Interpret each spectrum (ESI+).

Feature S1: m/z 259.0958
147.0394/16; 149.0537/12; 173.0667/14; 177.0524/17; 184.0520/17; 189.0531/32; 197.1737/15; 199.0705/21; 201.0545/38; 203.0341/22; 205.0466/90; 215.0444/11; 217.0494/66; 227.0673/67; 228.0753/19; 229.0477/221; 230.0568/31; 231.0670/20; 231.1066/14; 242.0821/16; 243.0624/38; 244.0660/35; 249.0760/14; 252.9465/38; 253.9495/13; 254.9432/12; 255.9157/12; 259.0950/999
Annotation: Ion formula C15H15O4+; adduct and structure open. A better scan would help confirm this. (p = 0.95). RT = 8.2 min.
Candidates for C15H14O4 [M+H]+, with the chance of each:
  5-Methoxyseselin, COc1cc2c(c3oc(=O)ccc13)C=CC(C)(C)O2 9%
  Xanthoxyletin, COc1c2c(cc3oc(=O)ccc13)OC(C)(C)C=C2 7%
  Alloxanthoxyletin, COc1cc2oc(=O)ccc2c2c1C=CC(C)(C)O2 5%
  not listed 79%
Annotated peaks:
  m/z 189.0531 C11H9O3+ (C4H6O lost)
  m/z 201.0545 C12H9O3+ (C3H6O lost)
  m/z 203.0341 C11H7O4+ (C4H8 lost)
  m/z 217.0494 C12H9O4+ (C3H6 lost)
  m/z 229.0477 C13H9O4+ (C2H6 lost)
  m/z 231.0670 C13H11O4+ (C2H4 lost)
  m/z 259.0950 C15H15O4+ (precursor)

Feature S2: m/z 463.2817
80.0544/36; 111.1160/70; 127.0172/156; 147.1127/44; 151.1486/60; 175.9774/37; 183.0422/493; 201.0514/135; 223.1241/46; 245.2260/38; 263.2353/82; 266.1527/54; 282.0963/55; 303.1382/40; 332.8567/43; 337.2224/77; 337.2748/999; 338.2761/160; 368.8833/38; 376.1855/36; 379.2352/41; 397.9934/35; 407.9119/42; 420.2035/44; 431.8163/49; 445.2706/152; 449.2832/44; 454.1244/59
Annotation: [M+H]+ of C23H43O7P; probably CCCCCC=CCC=CCCCCCCCC(=O)OCC(O)COP(=O)(O)OCC or a near isomer. Class: Glycerophospholipids. (p = 0.73). RT = 8.2 min.
Candidates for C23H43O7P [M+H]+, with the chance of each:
  CCCCCC=CCC=CCCCCCCCC(=O)OCC(O)COP(=O)(O)OCC 73%
  not listed 27%
Annotated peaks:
  m/z 111.1160 C8H15+
  m/z 151.1486 C11H19+
  m/z 201.0514 C5H14O6P+
  m/z 263.2353 C18H31O+
  m/z 337.2748 C21H37O3+
  m/z 445.2706 C23H42O6P+ (H2O lost)

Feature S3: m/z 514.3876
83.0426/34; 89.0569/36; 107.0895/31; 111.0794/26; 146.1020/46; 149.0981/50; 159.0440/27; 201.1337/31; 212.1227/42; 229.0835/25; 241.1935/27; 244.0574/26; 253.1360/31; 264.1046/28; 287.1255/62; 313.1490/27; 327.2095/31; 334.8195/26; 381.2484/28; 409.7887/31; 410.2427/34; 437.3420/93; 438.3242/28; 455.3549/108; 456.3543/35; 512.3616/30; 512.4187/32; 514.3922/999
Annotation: Best ion formula, uncertain: C32H52NO4+. A better scan would help confirm this. RT = 8.2 min

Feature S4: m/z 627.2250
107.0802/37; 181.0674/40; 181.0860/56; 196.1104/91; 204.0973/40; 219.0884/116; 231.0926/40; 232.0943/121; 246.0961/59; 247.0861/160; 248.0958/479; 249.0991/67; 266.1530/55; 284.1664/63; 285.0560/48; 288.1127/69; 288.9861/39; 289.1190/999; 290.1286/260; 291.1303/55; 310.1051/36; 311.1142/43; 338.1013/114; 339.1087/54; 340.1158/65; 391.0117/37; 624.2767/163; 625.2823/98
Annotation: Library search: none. Tentative formulas, best first: C24H39N2O17+ (score 0.11, explains 90%). RT = 8.2 min

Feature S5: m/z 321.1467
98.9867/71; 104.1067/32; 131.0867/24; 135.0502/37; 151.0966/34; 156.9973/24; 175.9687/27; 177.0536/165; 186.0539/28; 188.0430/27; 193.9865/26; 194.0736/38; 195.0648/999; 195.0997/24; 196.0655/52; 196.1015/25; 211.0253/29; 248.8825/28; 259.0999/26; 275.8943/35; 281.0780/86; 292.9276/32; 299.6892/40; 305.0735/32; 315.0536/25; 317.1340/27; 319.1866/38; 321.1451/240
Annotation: Best ion formula, uncertain: C19H22NaO3+. Another ion of the same compound would help confirm this. Some main peaks are unassigned, so the spectrum may be mixed. RT = 8.3 min

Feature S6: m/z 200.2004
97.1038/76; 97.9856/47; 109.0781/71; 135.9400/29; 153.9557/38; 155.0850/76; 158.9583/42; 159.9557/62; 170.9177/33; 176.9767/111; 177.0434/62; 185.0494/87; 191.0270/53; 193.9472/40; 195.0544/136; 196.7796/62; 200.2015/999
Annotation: Best ion formula, uncertain: C12H26NO+. A better scan would help confirm this. RT = 8.3 min

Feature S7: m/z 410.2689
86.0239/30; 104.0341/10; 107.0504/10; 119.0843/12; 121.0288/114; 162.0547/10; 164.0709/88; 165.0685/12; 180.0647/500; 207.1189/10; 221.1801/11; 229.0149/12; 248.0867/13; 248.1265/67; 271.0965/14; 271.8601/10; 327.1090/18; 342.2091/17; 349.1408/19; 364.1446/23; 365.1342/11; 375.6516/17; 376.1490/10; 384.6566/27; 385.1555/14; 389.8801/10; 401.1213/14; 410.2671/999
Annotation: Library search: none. Tentative formulas, best first: C26H36NO3+ (score 0.68, explains 58%). Top candidate: [M+H]+ of C26H35NO3. Assuming C26H36NO3+: fragment formulas: 248.1265 C14H18NO3+, 180.0647 C9H10NO3+, 164.0709 C9H10NO2+, 121.0288 C7H5O2+, 86.0239 C3H4NO2+. RT = 8.3 min

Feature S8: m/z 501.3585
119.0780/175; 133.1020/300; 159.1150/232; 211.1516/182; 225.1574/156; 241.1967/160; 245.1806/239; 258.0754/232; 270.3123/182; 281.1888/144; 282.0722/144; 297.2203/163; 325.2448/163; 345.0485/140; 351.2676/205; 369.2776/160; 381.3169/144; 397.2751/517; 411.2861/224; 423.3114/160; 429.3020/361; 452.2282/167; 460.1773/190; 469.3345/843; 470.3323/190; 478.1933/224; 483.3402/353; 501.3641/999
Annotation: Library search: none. Formula: undetermined. Losses from the precursor: CH4O to 469.3345, C6H6 to 423.3114. Small ions: 133.1020 C10H13+. RT = 8.4 min

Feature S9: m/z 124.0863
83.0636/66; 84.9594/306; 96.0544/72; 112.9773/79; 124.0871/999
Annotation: Best ion formula, uncertain: C6H10N3+. A better scan would help confirm this. RT = 8.4 min

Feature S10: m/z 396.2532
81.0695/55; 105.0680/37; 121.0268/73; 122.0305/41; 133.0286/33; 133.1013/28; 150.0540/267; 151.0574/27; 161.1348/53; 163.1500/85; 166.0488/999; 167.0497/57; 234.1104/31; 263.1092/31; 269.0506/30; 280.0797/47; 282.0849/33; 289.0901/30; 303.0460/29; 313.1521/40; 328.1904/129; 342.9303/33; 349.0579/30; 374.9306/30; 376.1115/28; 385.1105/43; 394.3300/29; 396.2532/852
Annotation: Best ion formula, uncertain: C25H34NO3+. (p = 0.89). RT = 8.4 min.
Annotated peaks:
  m/z 81.0695 C6H9+
  m/z 121.0268 C7H5O2+
  m/z 150.0540 C8H8NO2+
  m/z 166.0488 C8H8NO3+
  m/z 328.1904 C20H26NO3+ (C5H8 lost)
  m/z 396.2532 C25H34NO3+ (precursor)

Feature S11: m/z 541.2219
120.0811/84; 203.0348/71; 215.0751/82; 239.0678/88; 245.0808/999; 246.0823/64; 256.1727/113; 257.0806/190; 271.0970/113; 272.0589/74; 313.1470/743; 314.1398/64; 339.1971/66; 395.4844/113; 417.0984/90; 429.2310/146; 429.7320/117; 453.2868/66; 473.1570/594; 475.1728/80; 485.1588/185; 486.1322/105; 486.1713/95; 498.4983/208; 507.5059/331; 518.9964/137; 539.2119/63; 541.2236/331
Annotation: Best ion formula, uncertain: C33H33O7+. (p = 0.53). RT = 8.4 min.
Candidates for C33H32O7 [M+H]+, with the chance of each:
  C=CC(C)(C)c1c2c3c(c4ccc(=O)oc14)OC(C)(C=Cc1cc4ccc(=O)oc4cc1O)CC3CC(C)(C)O2 29%
  C=CC(C)(C)c1c2c3c(c4ccc(=O)oc14)OC(C)(C=Cc1c(O)ccc4ccc(=O)oc14)CC3CC(C)(C)O2 6%
  not listed 65%
Annotated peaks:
  m/z 203.0348 C11H7O4+
  m/z 245.0808 C14H13O4+
  m/z 257.0806 C15H13O4+
  m/z 271.0970 C16H15O4+
  m/z 339.1971 C22H27O3+
  m/z 417.0984 C24H17O7+
  m/z 473.1570 C28H25O7+ (C5H8 lost)
  m/z 475.1728 C28H27O7+ (C5H6 lost)
  m/z 485.1588 C29H25O7+ (C4H8 lost)
  m/z 541.2236 C33H33O7+ (precursor)

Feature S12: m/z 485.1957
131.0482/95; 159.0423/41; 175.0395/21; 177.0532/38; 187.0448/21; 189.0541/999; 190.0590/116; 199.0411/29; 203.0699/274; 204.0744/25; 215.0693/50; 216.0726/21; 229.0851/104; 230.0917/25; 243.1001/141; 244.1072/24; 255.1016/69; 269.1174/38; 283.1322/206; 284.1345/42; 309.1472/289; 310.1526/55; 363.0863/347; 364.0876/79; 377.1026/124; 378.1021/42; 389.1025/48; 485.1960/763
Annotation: C30H29O6+; most likely C30H28O6 as [M+H]+. No structure assigned. Class: Coumarins and derivatives. (p = 0.89). RT = 8.4 min.
Annotated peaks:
  m/z 131.0482 C9H7O+
  m/z 189.0541 C11H9O3+
  m/z 203.0699 C12H11O3+
  m/z 215.0693 C13H11O3+
  m/z 229.0851 C14H13O3+
  m/z 243.1001 C15H15O3+
  m/z 255.1016 C16H15O3+
  m/z 283.1322 C18H19O3+
  m/z 309.1472 C20H21O3+
  m/z 363.0863 C21H15O6+
  m/z 377.1026 C22H17O6+
  m/z 389.1025 C23H17O6+ (C7H12 lost)
  m/z 485.1960 C30H29O6+ (precursor)

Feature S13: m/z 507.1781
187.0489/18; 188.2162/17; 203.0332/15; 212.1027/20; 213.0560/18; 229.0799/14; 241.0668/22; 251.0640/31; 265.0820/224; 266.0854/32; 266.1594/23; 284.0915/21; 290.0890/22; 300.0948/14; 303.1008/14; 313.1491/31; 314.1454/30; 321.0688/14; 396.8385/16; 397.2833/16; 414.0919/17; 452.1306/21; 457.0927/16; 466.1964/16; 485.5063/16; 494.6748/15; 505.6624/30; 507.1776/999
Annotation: Best ion formula, uncertain: C30H28NaO6+. A better scan would help confirm this. (p = 0.81). RT = 8.4 min.
Annotated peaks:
  m/z 203.0332 C11H7O4+
  m/z 213.0560 C13H9O3+
  m/z 265.0820 C15H14NaO3+
  m/z 507.1776 C30H28NaO6+ (precursor)

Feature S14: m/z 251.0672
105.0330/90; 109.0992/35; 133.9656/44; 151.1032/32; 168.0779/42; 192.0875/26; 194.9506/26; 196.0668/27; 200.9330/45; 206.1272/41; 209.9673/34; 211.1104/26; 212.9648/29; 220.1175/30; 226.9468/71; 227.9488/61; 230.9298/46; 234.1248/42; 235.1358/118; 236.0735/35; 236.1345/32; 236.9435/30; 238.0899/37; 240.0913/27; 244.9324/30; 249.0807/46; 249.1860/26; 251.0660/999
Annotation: Ion formula C14H12NaO3+; adduct and structure open. Another ion of the same compound would help confirm this. RT = 8.5 min

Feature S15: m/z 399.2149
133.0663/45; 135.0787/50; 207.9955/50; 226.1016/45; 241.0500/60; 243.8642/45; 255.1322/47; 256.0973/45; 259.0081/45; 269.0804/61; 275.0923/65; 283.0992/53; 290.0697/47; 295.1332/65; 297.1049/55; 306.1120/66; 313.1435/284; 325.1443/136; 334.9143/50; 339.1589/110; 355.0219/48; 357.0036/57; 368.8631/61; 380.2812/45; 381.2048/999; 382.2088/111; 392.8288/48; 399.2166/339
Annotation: Best ion formula, uncertain: C24H31O5+. (p = 0.57). RT = 8.5 min.
Annotated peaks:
  m/z 241.0500 C14H9O4+
  m/z 269.0804 C16H13O4+
  m/z 275.0923 C15H15O5+
  m/z 295.1332 C19H19O3+
  m/z 313.1435 C19H21O4+ (C5H10O lost)
  m/z 325.1443 C20H21O4+ (C4H10O lost)
  m/z 339.1589 C21H23O4+ (C3H8O lost)
  m/z 381.2048 C24H29O4+ (H2O lost)
  m/z 399.2166 C24H31O5+ (precursor)

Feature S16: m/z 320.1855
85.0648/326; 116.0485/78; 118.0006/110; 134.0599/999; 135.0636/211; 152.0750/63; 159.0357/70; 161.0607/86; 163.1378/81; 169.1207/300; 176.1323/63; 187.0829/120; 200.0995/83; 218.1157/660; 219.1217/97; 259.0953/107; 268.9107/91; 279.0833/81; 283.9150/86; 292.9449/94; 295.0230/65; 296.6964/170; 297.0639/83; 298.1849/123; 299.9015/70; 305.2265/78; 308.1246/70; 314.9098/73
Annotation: C18H26NO4+; most likely C18H25NO4 as [M+H]+. No structure assigned. (p = 0.78). RT = 8.6 min.
Annotated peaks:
  m/z 85.0648 C5H9O+
  m/z 116.0485 C8H6N+
  m/z 134.0599 C8H8NO+
  m/z 161.0607 C10H9O2+
  m/z 169.1207 C10H17O2+
  m/z 218.1157 C13H16NO2+

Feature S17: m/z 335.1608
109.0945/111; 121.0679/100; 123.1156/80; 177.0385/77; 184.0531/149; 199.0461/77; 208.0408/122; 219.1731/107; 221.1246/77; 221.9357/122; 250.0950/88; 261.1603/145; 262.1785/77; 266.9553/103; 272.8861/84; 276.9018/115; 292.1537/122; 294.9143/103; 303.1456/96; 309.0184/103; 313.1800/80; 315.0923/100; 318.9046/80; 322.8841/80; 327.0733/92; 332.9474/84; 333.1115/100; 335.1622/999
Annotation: Ion formula C20H24NaO3+; adduct and structure open. Another ion of the same compound would help confirm this. RT = 8.6 min

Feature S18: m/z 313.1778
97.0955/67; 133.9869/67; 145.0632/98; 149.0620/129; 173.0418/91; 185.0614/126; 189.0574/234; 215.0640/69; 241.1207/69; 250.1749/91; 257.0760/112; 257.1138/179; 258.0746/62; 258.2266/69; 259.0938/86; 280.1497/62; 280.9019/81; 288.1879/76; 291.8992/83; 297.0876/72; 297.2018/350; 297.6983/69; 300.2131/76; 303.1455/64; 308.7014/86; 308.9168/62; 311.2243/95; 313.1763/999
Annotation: Ion formula C20H25O3+; adduct and structure open. A better scan would help confirm this. RT = 8.6 min

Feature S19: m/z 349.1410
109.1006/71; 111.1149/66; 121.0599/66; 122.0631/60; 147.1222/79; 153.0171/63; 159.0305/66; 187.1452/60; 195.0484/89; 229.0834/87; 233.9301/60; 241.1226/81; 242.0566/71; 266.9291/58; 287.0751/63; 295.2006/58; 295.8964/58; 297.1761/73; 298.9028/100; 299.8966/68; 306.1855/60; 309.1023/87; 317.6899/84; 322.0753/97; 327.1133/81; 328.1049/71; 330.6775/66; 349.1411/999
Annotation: Best ion formula, uncertain: C20H22NaO4+. Another ion of the same compound would help confirm this. RT = 8.6 min

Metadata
Organism or sample type: Citrus sinensis
Acquired on: maXis 4G
Preparation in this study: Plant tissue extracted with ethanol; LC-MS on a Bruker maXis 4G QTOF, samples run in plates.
Run details: genotype: rootstock: Swingle; material: Roots; hlb disease rating: 4; health: Sick; strain: Valencia
Data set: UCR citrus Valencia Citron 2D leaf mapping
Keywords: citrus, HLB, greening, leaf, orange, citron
